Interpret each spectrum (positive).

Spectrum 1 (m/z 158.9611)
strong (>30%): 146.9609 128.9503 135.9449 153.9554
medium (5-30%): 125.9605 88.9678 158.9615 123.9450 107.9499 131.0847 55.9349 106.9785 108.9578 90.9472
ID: Likely inorganic or metal-containing ion. Estimated probability 0.80. It comes off at 93 s.

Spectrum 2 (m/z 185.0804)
strong (>30%): 185.0793 [C9H13O4+ (precursor)] 167.0697 [C9H11O3+ loss of H2O] 139.0749 [C8H11O2+ loss of CH2O2] 125.0594 [C7H9O2+ loss of C2H4O2]
medium (5-30%): 121.0635 [C8H9O+ loss of CH2O2 + H2O] 157.0999 157.0632 149.0582 [C9H9O2+ loss of 2 H2O] 129.0686 111.0431 [C6H7O2+ loss of C3H6O2] 132.9656 85.0279 [C4H5O2+] 93.0690 [C7H9+ loss of C2H4O4] 167.1054
ID: Ion C9H13O4+, likely [M+H]+ of C9H12O4; structure open. A better scan would help confirm this. Estimated probability 0.80. It comes off at 110 s.

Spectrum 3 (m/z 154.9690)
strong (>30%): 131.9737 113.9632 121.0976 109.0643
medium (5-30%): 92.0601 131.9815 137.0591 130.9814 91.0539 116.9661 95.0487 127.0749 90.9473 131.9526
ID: Likely inorganic or metal-containing ion. Estimated probability 0.80. It comes off at 63 s.

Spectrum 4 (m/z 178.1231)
strong (>30%): 178.1219 [C11H16NO+ (precursor)]
medium (5-30%): 119.0851 [C9H11+ loss of C2H5NO] 91.0537 [C7H7+ loss of C4H9NO] 119.0486 [C8H7O+ loss of C3H9N]
weak (<5%): 150.0908 [C9H12NO+ loss of C2H4] 160.0755 89.9359 119.0265 69.0306 93.0899 129.9607 60.0443 [C2H6NO+] 54.0749
ID: Ion C11H16NO+, likely [M+H]+ of C11H15NO; structure open. Estimated probability 0.74. It comes off at 64 s.
Candidates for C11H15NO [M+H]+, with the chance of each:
- CC(=O)NC(C)Cc1ccccc1: 0.10
- Mephedrone, CNC(C)C(=O)c1ccc(C)cc1: 0.04
- other: 0.86

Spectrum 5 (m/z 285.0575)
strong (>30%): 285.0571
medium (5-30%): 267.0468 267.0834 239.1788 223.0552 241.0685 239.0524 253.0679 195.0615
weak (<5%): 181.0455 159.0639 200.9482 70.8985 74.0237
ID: Best ion formula, uncertain: C10H14NaO8+. It comes off at 90 s.

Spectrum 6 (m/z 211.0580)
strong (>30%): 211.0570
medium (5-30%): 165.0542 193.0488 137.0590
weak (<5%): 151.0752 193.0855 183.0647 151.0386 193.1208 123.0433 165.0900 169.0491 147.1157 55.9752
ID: Best ion formula, uncertain: C8H12NaO5+. May be an in-source fragment. It comes off at 104 s.

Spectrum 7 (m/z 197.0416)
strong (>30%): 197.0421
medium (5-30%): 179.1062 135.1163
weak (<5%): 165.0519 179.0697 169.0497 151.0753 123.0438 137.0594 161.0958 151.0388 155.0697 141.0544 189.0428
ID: Small ions: 141.0544 C7H9O3+. It comes off at 81 s.

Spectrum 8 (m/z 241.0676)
strong (>30%): 241.0674 [C9H14NaO6+ (precursor)]
medium (5-30%): 223.0572 [C9H12NaO5+ loss of H2O] 195.0642
weak (<5%): 179.0673 [C8H12NaO3+ loss of CH2O3] 223.0948 127.1228 177.0539 149.0590 [C9H9O2+ loss of H5NaO4] 181.0472 [C7H10NaO4+ loss of C2H4O2] 165.0531 [C9H9O3+ loss of H5NaO3] 153.0541 [C8H9O3+ loss of CH5NaO3] 199.0741 95.0851 [C7H11+] 146.8746
ID: Ion C9H14NaO6+, likely [M+Na]+ of C9H14O6; structure open. Estimated probability 0.90. It comes off at 104 s.

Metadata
Source given for the study: environmental samples
Mass spectrometer: LTQ Orbitrap Elite
Material: sea spray aerosol on filter
Study: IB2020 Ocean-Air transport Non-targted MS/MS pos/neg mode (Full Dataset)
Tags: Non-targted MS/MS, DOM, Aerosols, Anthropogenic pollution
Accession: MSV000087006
